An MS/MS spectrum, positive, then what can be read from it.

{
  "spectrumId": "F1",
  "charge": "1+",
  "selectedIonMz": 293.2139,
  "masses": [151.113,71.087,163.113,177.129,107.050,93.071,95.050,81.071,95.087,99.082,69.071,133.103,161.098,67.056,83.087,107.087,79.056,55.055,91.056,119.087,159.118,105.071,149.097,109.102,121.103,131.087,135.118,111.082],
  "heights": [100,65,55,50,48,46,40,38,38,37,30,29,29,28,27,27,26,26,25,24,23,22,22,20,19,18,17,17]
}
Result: No confident formula. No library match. Retention time: 4.5 min.

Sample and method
Species: Euphorbiaceae
MS platform: Q-Exactive Plus
Preparation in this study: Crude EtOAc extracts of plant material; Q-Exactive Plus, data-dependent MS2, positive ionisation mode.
Setting: New Caledonia
Material: plant crude extract
Extract: ethyl acetate
Method: Q-Exactive Plus, ddMS2, positive mode
Data set: New Caledonian Euphorbiaceae part1
Keywords: euphorbiaceae, new-caledonia
